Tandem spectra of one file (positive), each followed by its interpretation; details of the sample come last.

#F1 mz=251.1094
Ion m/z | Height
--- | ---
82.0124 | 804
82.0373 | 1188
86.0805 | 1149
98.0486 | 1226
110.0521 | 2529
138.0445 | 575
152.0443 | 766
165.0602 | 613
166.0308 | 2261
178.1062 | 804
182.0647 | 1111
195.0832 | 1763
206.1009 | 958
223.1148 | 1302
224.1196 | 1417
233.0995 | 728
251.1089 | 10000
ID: Mass differences fit H2O to 233.0995, CO to 223.1148. Observed at 470 s.

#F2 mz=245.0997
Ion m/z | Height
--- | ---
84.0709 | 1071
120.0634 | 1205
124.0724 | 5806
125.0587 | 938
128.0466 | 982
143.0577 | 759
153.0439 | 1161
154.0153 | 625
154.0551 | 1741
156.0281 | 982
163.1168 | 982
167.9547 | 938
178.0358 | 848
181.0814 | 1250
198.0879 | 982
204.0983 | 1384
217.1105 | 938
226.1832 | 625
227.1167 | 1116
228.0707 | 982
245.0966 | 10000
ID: Mass differences fit NH3 to 228.0707, CH2O2 + H2O to 181.0814. Observed at 508 s.

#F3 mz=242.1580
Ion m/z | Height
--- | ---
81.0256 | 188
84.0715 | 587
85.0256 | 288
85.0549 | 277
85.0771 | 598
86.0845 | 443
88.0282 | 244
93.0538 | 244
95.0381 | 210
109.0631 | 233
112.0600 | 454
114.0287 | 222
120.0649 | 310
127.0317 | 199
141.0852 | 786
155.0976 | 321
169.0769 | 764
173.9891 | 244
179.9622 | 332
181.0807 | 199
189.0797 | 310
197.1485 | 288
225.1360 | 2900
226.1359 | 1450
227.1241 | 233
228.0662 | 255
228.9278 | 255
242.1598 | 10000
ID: Fragments with one fitting formula: 93.0538 C3H9O3+, 85.0771 C4H9N2+. Observed at 509 s.

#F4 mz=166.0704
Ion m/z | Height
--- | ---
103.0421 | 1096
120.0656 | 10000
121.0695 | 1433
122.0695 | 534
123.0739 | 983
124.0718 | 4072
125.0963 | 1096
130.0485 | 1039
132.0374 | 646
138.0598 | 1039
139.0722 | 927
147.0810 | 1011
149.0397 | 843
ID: Mass differences fit 2 H2O to 130.0485, CH2O2 to 120.0656. Observed at 513 s.

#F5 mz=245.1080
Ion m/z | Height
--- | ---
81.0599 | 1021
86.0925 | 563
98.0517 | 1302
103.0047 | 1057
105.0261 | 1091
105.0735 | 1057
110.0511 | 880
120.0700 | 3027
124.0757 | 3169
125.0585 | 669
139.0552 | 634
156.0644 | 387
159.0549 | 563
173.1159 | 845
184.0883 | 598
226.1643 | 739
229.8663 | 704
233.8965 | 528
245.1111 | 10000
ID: Formula candidates: C14H14FN2O+ (51% of fragment height). Observed at 539 s.

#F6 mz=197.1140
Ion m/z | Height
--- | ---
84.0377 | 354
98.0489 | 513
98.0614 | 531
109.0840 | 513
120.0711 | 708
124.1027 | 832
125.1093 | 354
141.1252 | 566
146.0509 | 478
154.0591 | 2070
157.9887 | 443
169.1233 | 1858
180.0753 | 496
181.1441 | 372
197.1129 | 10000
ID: No annotation. Observed at 548 s.

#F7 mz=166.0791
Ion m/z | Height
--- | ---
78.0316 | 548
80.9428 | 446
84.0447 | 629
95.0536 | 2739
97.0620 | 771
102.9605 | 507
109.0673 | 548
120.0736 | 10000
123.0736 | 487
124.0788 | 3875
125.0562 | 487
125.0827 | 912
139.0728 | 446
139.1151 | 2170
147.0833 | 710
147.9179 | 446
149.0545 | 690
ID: Mass differences fit CH2O2 to 120.0736. Observed at 559 s.

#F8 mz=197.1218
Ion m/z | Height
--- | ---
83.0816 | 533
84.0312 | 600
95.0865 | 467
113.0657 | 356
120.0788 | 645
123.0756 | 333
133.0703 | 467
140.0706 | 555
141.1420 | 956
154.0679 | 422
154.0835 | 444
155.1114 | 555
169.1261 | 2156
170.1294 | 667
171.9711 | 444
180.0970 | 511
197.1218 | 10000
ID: Mass differences fit CO to 169.1261, C2H2O to 155.1114. Observed at 580 s.

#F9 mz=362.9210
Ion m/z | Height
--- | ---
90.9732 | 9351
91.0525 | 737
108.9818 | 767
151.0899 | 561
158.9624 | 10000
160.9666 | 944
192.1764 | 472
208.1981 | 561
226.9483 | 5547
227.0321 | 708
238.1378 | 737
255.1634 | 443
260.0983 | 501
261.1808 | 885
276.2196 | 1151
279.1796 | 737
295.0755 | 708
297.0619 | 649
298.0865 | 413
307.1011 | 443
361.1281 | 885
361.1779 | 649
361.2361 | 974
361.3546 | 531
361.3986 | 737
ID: Likely inorganic or metal-containing ion. Observed at 599 s.

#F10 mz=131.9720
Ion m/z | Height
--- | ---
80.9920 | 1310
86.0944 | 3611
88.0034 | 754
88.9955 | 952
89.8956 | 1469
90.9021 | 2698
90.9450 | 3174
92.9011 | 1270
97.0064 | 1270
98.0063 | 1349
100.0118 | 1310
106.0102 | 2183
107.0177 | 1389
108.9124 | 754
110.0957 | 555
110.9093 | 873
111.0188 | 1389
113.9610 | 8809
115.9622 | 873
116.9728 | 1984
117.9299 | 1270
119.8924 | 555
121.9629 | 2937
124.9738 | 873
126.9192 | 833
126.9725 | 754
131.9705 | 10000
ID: Likely inorganic or metal-containing ion. This scan alone may not settle the call. Observed at 604 s.

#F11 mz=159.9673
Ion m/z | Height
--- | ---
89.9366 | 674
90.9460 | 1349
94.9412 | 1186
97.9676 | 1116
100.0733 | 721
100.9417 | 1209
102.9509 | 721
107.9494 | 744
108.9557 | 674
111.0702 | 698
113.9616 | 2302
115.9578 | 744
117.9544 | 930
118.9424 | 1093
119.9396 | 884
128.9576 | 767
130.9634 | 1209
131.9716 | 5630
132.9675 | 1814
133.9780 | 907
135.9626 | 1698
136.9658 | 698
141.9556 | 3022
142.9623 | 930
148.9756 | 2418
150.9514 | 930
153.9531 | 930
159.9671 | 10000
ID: Likely inorganic or metal-containing ion. This scan alone may not settle the call. Observed at 605 s.

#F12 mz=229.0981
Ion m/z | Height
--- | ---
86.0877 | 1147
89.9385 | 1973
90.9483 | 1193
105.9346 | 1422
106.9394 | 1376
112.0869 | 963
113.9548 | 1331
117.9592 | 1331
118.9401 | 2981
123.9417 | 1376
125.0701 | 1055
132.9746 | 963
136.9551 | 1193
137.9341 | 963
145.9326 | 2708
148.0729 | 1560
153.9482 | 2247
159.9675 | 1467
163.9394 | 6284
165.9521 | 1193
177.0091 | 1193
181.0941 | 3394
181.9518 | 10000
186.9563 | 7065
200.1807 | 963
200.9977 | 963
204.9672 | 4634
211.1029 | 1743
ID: Mass differences fit CH4S to 181.0941. Observed at 636 s.

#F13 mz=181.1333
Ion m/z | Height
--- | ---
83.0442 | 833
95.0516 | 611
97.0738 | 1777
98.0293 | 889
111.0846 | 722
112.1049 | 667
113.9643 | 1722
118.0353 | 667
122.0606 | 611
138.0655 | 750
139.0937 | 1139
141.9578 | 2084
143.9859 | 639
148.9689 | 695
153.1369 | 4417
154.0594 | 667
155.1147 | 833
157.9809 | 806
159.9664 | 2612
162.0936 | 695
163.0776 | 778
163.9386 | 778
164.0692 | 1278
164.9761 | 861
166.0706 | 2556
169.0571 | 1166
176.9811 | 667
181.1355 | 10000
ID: Mass differences fit CO to 153.1369, C3H9N to 122.0606. Observed at 668 s.

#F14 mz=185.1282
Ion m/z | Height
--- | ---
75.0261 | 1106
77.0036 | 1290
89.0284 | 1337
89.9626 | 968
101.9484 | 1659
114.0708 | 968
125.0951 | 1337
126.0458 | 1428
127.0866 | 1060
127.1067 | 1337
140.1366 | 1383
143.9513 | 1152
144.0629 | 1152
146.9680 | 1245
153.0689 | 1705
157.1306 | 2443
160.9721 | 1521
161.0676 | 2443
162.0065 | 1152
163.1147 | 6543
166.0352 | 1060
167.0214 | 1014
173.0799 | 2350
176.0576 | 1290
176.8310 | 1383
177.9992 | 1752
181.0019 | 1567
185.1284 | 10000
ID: Best ion formula, uncertain: C9H17N2O2+. This scan alone may not settle the call. Some main peaks are unassigned, so the spectrum may be mixed. Observed at 683 s.

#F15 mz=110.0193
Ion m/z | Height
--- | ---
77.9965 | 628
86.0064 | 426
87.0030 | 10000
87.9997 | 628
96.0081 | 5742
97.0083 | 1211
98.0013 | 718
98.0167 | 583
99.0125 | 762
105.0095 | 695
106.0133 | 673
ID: Reads as magnesium adduct ion (MgC2H7O2Na+). Observed at 769 s.

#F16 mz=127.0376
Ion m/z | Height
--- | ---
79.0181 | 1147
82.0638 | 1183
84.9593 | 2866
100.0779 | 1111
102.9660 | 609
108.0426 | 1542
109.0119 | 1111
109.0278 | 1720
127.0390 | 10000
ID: Composition C6H7O3+; not identified further. Observed at 776 s.

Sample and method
Source given for the study: Escherichia coli
Instrument: maXis 4G
Study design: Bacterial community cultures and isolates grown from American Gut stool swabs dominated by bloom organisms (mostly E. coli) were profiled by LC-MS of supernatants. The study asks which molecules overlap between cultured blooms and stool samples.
Extract: solid-phase extraction, methanol eluate
Medium: tryptic soy broth
Material: culture supernatant
Study: AMG Bloom Attack
MassIVE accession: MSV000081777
